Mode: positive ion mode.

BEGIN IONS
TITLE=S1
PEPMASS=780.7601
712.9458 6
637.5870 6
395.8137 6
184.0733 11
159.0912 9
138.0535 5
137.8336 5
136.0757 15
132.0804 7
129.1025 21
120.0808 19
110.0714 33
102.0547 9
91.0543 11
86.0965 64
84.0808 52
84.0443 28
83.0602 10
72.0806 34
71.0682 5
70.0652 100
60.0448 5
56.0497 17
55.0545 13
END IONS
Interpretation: Fragments with one fitting formula: 159.0912 C10H11N2+, 136.0757 C8H10NO+, 132.0804 C9H10N+, 110.0714 C5H8N3+, 102.0547 C4H8NO2+, 91.0543 C7H7+, 86.0965 C5H12N+, 84.0808 C5H10N+, 84.0443 C4H6NO+, 83.0602 C4H7N2+, 72.0806 C4H10N+, 70.0652 C4H8N+, 56.0497 C3H6N+, 55.0545 C4H7+. Commonly read as 110.0714 (histidine immonium), 84.0808 (lysine or pipecolate immonium), 84.0443 (glutamate or glutamine fragment), though other structures fit. RT 286 s.

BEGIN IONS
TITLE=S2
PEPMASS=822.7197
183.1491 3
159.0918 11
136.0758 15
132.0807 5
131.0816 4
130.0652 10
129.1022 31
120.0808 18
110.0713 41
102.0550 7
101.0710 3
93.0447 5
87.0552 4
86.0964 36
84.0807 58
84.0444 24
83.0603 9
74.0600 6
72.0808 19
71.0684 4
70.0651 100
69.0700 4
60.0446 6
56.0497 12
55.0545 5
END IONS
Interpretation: Fragments with one fitting formula: 159.0918 C10H11N2+, 136.0758 C8H10NO+, 132.0807 C9H10N+, 130.0652 C9H8N+, 110.0713 C5H8N3+, 102.0550 C4H8NO2+, 93.0447 C5H5N2+, 86.0964 C5H12N+, 84.0807 C5H10N+, 84.0444 C4H6NO+, 83.0603 C4H7N2+, 74.0600 C3H8NO+, 72.0808 C4H10N+, 70.0651 C4H8N+, 60.0446 C2H6NO+, 56.0497 C3H6N+. Commonly read as 110.0713 (histidine immonium), 86.0964 (leucine or isoleucine immonium), 84.0807 (lysine or pipecolate immonium), though other structures fit. RT 288 s.

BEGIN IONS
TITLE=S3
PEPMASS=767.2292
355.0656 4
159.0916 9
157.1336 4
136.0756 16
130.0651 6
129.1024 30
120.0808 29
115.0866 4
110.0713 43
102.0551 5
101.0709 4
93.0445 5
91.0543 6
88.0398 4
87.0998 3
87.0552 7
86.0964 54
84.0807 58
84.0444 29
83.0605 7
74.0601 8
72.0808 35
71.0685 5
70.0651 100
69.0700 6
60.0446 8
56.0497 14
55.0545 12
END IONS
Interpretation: Fragments with one fitting formula: 159.0916 C10H11N2+, 136.0756 C8H10NO+, 130.0651 C9H8N+, 110.0713 C5H8N3+, 91.0543 C7H7+, 87.0552 C3H7N2O+, 86.0964 C5H12N+, 84.0807 C5H10N+, 84.0444 C4H6NO+, 83.0605 C4H7N2+, 74.0601 C3H8NO+, 72.0808 C4H10N+, 70.0651 C4H8N+, 69.0700 C5H9+, 60.0446 C2H6NO+, 56.0497 C3H6N+, 55.0545 C4H7+. Commonly read as 136.0756 (tyrosine immonium), 110.0713 (histidine immonium), 86.0964 (leucine or isoleucine immonium), though other structures fit. RT 288 s.

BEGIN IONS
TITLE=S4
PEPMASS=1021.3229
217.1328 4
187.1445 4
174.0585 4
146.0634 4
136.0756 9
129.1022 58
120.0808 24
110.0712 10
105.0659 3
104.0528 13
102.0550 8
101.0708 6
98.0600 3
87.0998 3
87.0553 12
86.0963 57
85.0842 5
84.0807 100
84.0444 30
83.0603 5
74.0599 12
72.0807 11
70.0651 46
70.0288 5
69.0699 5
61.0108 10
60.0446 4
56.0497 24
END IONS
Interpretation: Fragments with one fitting formula: 136.0756 C8H10NO+, 110.0712 C5H8N3+, 102.0550 C4H8NO2+, 101.0708 C4H9N2O+, 87.0553 C3H7N2O+, 86.0963 C5H12N+, 84.0807 C5H10N+, 84.0444 C4H6NO+, 74.0599 C3H8NO+, 72.0807 C4H10N+, 70.0651 C4H8N+, 70.0288 C3H4NO+, 69.0699 C5H9+, 56.0497 C3H6N+. Commonly read as 86.0963 (leucine or isoleucine immonium), 84.0807 (lysine or pipecolate immonium), 84.0444 (glutamate or glutamine fragment), though other structures fit. RT 278 s.

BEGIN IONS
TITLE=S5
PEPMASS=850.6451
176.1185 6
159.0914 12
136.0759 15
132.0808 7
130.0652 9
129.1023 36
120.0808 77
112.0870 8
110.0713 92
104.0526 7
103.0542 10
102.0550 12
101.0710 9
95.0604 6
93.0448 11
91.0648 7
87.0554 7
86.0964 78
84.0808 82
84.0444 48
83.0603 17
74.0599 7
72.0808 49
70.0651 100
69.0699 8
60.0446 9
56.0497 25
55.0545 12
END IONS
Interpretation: Fragments with one fitting formula: 159.0914 C10H11N2+, 136.0759 C8H10NO+, 132.0808 C9H10N+, 130.0652 C9H8N+, 112.0870 C5H10N3+, 110.0713 C5H8N3+, 103.0542 C8H7+, 102.0550 C4H8NO2+, 101.0710 C4H9N2O+, 95.0604 C5H7N2+, 93.0448 C5H5N2+, 87.0554 C3H7N2O+, 86.0964 C5H12N+, 84.0808 C5H10N+, 84.0444 C4H6NO+, 83.0603 C4H7N2+, 74.0599 C3H8NO+, 72.0808 C4H10N+, 70.0651 C4H8N+, 69.0699 C5H9+, 60.0446 C2H6NO+, 56.0497 C3H6N+, 55.0545 C4H7+. Commonly read as 110.0713 (histidine immonium), 86.0964 (leucine or isoleucine immonium), 84.0808 (lysine or pipecolate immonium), though other structures fit. RT 287 s.

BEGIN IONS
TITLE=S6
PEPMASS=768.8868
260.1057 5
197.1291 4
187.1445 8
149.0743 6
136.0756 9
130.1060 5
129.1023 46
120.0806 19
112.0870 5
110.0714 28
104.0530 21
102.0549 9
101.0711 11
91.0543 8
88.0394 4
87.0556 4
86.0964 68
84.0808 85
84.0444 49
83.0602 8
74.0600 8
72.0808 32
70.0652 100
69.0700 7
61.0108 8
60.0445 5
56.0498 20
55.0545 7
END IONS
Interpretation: Fragments with one fitting formula: 136.0756 C8H10NO+, 112.0870 C5H10N3+, 110.0714 C5H8N3+, 102.0549 C4H8NO2+, 101.0711 C4H9N2O+, 91.0543 C7H7+, 86.0964 C5H12N+, 84.0808 C5H10N+, 84.0444 C4H6NO+, 83.0602 C4H7N2+, 74.0600 C3H8NO+, 72.0808 C4H10N+, 70.0652 C4H8N+, 69.0700 C5H9+, 56.0498 C3H6N+, 55.0545 C4H7+. Commonly read as 110.0714 (histidine immonium), 86.0964 (leucine or isoleucine immonium), 84.0808 (lysine or pipecolate immonium), though other structures fit. RT 286 s.

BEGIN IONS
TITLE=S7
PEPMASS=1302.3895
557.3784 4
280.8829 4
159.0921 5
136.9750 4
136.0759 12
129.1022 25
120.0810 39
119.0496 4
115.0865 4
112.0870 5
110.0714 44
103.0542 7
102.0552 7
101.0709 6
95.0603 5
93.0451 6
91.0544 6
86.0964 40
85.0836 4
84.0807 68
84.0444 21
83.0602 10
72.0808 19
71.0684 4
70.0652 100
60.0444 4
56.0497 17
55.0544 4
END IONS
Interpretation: Fragments with one fitting formula: 159.0921 C10H11N2+, 136.0759 C8H10NO+, 112.0870 C5H10N3+, 110.0714 C5H8N3+, 103.0542 C8H7+, 102.0552 C4H8NO2+, 101.0709 C4H9N2O+, 93.0451 C5H5N2+, 91.0544 C7H7+, 86.0964 C5H12N+, 84.0807 C5H10N+, 84.0444 C4H6NO+, 83.0602 C4H7N2+, 72.0808 C4H10N+, 70.0652 C4H8N+, 56.0497 C3H6N+. Commonly read as 110.0714 (histidine immonium), 86.0964 (leucine or isoleucine immonium), 84.0807 (lysine or pipecolate immonium), though other structures fit. RT 287 s.

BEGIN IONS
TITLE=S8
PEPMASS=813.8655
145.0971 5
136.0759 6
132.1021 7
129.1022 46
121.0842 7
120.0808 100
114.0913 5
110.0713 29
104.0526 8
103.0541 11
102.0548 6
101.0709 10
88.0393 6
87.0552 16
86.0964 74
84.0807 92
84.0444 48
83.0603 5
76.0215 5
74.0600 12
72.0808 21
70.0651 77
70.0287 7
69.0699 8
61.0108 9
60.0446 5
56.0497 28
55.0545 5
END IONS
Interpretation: Fragments with one fitting formula: 145.0971 C6H13N2O2+, 136.0759 C8H10NO+, 132.1021 C6H14NO2+, 114.0913 C6H12NO+, 110.0713 C5H8N3+, 103.0541 C8H7+, 102.0548 C4H8NO2+, 101.0709 C4H9N2O+, 88.0393 C3H6NO2+, 87.0552 C3H7N2O+, 86.0964 C5H12N+, 84.0807 C5H10N+, 84.0444 C4H6NO+, 83.0603 C4H7N2+, 74.0600 C3H8NO+, 72.0808 C4H10N+, 70.0651 C4H8N+, 70.0287 C3H4NO+, 69.0699 C5H9+, 60.0446 C2H6NO+, 56.0497 C3H6N+. Commonly read as 110.0713 (histidine immonium), 86.0964 (leucine or isoleucine immonium), 84.0807 (lysine or pipecolate immonium), though other structures fit. RT 278 s.

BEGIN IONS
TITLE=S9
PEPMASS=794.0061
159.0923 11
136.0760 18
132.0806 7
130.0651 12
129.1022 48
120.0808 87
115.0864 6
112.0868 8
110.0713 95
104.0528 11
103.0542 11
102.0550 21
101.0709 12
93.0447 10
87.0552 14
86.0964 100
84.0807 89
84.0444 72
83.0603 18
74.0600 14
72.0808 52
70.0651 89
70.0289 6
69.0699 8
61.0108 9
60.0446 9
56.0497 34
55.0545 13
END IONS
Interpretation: Fragments with one fitting formula: 159.0923 C10H11N2+, 136.0760 C8H10NO+, 132.0806 C9H10N+, 130.0651 C9H8N+, 115.0864 C5H11N2O+, 112.0868 C5H10N3+, 110.0713 C5H8N3+, 103.0542 C8H7+, 102.0550 C4H8NO2+, 101.0709 C4H9N2O+, 93.0447 C5H5N2+, 87.0552 C3H7N2O+, 86.0964 C5H12N+, 84.0807 C5H10N+, 84.0444 C4H6NO+, 83.0603 C4H7N2+, 74.0600 C3H8NO+, 72.0808 C4H10N+, 70.0651 C4H8N+, 70.0289 C3H4NO+, 69.0699 C5H9+, 60.0446 C2H6NO+, 56.0497 C3H6N+, 55.0545 C4H7+. Commonly read as 136.0760 (tyrosine immonium), 110.0713 (histidine immonium), 86.0964 (leucine or isoleucine immonium), though other structures fit. RT 287 s.

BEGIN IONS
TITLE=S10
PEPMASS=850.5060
176.1180 7 C10H14N3+
159.0917 15 C10H11N2+
143.0816 6 C6H11N2O2+
136.0761 19 C8H10NO+
130.0654 7 C9H8N+
129.1023 42
121.0839 8
120.0808 88
112.0870 8 C5H10N3+
110.0713 98 C5H8N3+
104.0526 9
103.0542 11 C8H7+
102.0548 13 C4H8NO2+
101.0710 11 C4H9N2O+
95.0603 7 C5H7N2+
93.0447 10 C5H5N2+
87.0554 12 C3H7N2O+
86.0964 87 C5H12N+
84.0808 79 C5H10N+
84.0444 50 C4H6NO+
83.0603 14 C4H7N2+
72.0808 58 C4H10N+
70.0652 100 C4H8N+
69.0700 9 C5H9+
61.0108 6
60.0446 9 C2H6NO+
56.0497 26 C3H6N+
55.0545 15 C4H7+
END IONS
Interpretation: Ion formula probably C40H68N9O11+. This ion alone may not settle the call. (p = 0.55). RT 287 s.

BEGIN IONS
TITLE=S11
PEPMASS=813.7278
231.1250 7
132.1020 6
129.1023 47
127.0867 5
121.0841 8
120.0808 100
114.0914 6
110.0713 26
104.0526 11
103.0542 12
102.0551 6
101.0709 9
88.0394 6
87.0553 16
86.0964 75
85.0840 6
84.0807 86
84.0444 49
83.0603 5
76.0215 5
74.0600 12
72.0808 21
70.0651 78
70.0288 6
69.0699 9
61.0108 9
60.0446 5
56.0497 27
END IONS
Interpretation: Fragments with one fitting formula: 132.1020 C6H14NO2+, 127.0867 C6H11N2O+, 114.0914 C6H12NO+, 110.0713 C5H8N3+, 103.0542 C8H7+, 102.0551 C4H8NO2+, 101.0709 C4H9N2O+, 88.0394 C3H6NO2+, 87.0553 C3H7N2O+, 86.0964 C5H12N+, 84.0807 C5H10N+, 84.0444 C4H6NO+, 83.0603 C4H7N2+, 74.0600 C3H8NO+, 72.0808 C4H10N+, 70.0651 C4H8N+, 70.0288 C3H4NO+, 69.0699 C5H9+, 60.0446 C2H6NO+, 56.0497 C3H6N+. Commonly read as 110.0713 (histidine immonium), 86.0964 (leucine or isoleucine immonium), 84.0807 (lysine or pipecolate immonium), though other structures fit. RT 276 s.

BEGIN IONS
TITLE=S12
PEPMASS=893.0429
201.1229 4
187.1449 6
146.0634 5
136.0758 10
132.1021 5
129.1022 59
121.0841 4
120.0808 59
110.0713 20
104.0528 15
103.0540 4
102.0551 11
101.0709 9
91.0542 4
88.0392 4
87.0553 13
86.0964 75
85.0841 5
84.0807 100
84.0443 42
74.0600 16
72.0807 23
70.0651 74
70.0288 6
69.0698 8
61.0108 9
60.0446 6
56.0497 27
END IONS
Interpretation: Fragments with one fitting formula: 136.0758 C8H10NO+, 110.0713 C5H8N3+, 102.0551 C4H8NO2+, 101.0709 C4H9N2O+, 87.0553 C3H7N2O+, 86.0964 C5H12N+, 84.0807 C5H10N+, 84.0443 C4H6NO+, 74.0600 C3H8NO+, 72.0807 C4H10N+, 70.0651 C4H8N+, 70.0288 C3H4NO+, 69.0698 C5H9+, 60.0446 C2H6NO+, 56.0497 C3H6N+. Commonly read as 110.0713 (histidine immonium), 86.0964 (leucine or isoleucine immonium), 84.0807 (lysine or pipecolate immonium), though other structures fit. RT 279 s.

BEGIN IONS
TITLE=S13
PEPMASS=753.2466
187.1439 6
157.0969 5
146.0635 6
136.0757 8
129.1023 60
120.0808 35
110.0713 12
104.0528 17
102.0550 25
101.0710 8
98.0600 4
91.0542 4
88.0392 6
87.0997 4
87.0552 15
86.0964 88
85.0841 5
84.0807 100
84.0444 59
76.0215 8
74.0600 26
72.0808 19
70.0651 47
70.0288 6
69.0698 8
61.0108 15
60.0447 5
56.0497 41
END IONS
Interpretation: Formula candidates: C29H45N4O17S+ (100% of fragment height); C22H50N4O20PS+ (100% of fragment height). Fragments with one fitting formula: 157.0969 C7H13N2O2+, 136.0757 C8H10NO+, 110.0713 C5H8N3+, 102.0550 C4H8NO2+, 101.0710 C4H9N2O+, 88.0392 C3H6NO2+, 87.0552 C3H7N2O+, 86.0964 C5H12N+, 84.0807 C5H10N+, 84.0444 C4H6NO+, 74.0600 C3H8NO+, 72.0808 C4H10N+, 70.0651 C4H8N+, 70.0288 C3H4NO+, 69.0698 C5H9+, 60.0447 C2H6NO+, 56.0497 C3H6N+. Commonly read as 86.0964 (leucine or isoleucine immonium), 84.0807 (lysine or pipecolate immonium), 84.0444 (glutamate or glutamine fragment), though other structures fit. RT 277 s.

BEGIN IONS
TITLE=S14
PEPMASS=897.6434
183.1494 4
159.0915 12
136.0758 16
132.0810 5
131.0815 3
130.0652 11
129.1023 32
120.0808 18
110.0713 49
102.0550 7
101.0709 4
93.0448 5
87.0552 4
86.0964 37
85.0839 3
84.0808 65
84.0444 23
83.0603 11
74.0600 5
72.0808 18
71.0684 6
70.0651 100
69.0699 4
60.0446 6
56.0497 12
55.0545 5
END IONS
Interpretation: Fragments with one fitting formula: 159.0915 C10H11N2+, 136.0758 C8H10NO+, 132.0810 C9H10N+, 130.0652 C9H8N+, 110.0713 C5H8N3+, 102.0550 C4H8NO2+, 86.0964 C5H12N+, 84.0808 C5H10N+, 84.0444 C4H6NO+, 83.0603 C4H7N2+, 72.0808 C4H10N+, 70.0651 C4H8N+, 60.0446 C2H6NO+, 56.0497 C3H6N+. Commonly read as 136.0758 (tyrosine immonium), 110.0713 (histidine immonium), 86.0964 (leucine or isoleucine immonium), though other structures fit. RT 289 s.

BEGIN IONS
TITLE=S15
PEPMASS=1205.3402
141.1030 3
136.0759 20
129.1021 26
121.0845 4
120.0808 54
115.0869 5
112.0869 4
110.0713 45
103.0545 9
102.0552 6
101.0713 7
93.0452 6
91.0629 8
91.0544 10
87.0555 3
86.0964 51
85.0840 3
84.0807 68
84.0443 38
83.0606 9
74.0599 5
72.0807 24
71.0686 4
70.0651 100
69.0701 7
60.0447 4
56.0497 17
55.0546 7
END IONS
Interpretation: Fragments with one fitting formula: 136.0759 C8H10NO+, 110.0713 C5H8N3+, 103.0545 C8H7+, 102.0552 C4H8NO2+, 101.0713 C4H9N2O+, 93.0452 C5H5N2+, 91.0544 C7H7+, 86.0964 C5H12N+, 84.0807 C5H10N+, 84.0443 C4H6NO+, 83.0606 C4H7N2+, 74.0599 C3H8NO+, 72.0807 C4H10N+, 70.0651 C4H8N+, 69.0701 C5H9+, 56.0497 C3H6N+, 55.0546 C4H7+. Commonly read as 136.0759 (tyrosine immonium), 110.0713 (histidine immonium), 86.0964 (leucine or isoleucine immonium), though other structures fit. RT 288 s.

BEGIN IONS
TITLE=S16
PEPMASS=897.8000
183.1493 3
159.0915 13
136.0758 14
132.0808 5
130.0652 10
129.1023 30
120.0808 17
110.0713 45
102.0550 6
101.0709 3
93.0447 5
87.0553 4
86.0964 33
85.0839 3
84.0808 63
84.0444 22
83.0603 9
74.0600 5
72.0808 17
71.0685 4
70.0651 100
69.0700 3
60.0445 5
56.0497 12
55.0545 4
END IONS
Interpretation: Fragments with one fitting formula: 159.0915 C10H11N2+, 136.0758 C8H10NO+, 132.0808 C9H10N+, 130.0652 C9H8N+, 110.0713 C5H8N3+, 102.0550 C4H8NO2+, 93.0447 C5H5N2+, 86.0964 C5H12N+, 84.0808 C5H10N+, 84.0444 C4H6NO+, 83.0603 C4H7N2+, 72.0808 C4H10N+, 70.0651 C4H8N+, 60.0445 C2H6NO+, 56.0497 C3H6N+. Commonly read as 110.0713 (histidine immonium), 86.0964 (leucine or isoleucine immonium), 84.0808 (lysine or pipecolate immonium), though other structures fit. RT 288 s.

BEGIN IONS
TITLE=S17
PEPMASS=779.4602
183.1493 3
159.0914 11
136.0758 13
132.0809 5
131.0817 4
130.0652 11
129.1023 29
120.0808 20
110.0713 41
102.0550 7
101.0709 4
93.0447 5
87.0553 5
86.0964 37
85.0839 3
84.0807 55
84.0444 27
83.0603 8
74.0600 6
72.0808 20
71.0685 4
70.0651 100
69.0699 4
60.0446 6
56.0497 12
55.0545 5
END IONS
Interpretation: Fragments with one fitting formula: 159.0914 C10H11N2+, 136.0758 C8H10NO+, 130.0652 C9H8N+, 110.0713 C5H8N3+, 102.0550 C4H8NO2+, 87.0553 C3H7N2O+, 86.0964 C5H12N+, 84.0807 C5H10N+, 84.0444 C4H6NO+, 83.0603 C4H7N2+, 74.0600 C3H8NO+, 72.0808 C4H10N+, 70.0651 C4H8N+, 60.0446 C2H6NO+, 56.0497 C3H6N+, 55.0545 C4H7+. Commonly read as 110.0713 (histidine immonium), 86.0964 (leucine or isoleucine immonium), 84.0807 (lysine or pipecolate immonium), though other structures fit. RT 288 s.

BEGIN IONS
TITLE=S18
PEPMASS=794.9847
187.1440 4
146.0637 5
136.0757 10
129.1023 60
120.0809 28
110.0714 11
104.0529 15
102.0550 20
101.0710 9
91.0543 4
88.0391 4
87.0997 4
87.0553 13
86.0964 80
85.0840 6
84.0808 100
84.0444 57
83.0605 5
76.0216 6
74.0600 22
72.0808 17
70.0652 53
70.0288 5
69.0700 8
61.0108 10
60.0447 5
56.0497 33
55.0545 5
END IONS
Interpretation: Fragments with one fitting formula: 136.0757 C8H10NO+, 110.0714 C5H8N3+, 102.0550 C4H8NO2+, 101.0710 C4H9N2O+, 87.0553 C3H7N2O+, 86.0964 C5H12N+, 84.0808 C5H10N+, 84.0444 C4H6NO+, 83.0605 C4H7N2+, 74.0600 C3H8NO+, 72.0808 C4H10N+, 70.0652 C4H8N+, 69.0700 C5H9+, 60.0447 C2H6NO+, 56.0497 C3H6N+, 55.0545 C4H7+. Commonly read as 86.0964 (leucine or isoleucine immonium), 84.0808 (lysine or pipecolate immonium), 84.0444 (glutamate or glutamine fragment), though other structures fit. RT 284 s.

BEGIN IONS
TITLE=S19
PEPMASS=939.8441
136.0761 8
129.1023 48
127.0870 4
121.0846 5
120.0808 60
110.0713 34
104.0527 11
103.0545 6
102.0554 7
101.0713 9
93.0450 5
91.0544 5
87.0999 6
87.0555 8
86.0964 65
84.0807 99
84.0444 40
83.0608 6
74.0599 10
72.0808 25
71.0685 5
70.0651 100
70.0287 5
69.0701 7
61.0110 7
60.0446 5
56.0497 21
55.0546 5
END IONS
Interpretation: Fragments with one fitting formula: 136.0761 C8H10NO+, 110.0713 C5H8N3+, 103.0545 C8H7+, 102.0554 C4H8NO2+, 101.0713 C4H9N2O+, 87.0555 C3H7N2O+, 86.0964 C5H12N+, 84.0807 C5H10N+, 84.0444 C4H6NO+, 83.0608 C4H7N2+, 74.0599 C3H8NO+, 72.0808 C4H10N+, 70.0651 C4H8N+, 69.0701 C5H9+, 60.0446 C2H6NO+, 56.0497 C3H6N+, 55.0546 C4H7+. Commonly read as 110.0713 (histidine immonium), 86.0964 (leucine or isoleucine immonium), 84.0807 (lysine or pipecolate immonium), though other structures fit. RT 280 s.

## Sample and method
Source: Mus musculus
MS platform: Q Exactive
This injection: material: liver; extract: 70% methanol
Project: BAAT knockout mouse metabolome
Keywords: Mouse, bile acid, BAAT
MassIVE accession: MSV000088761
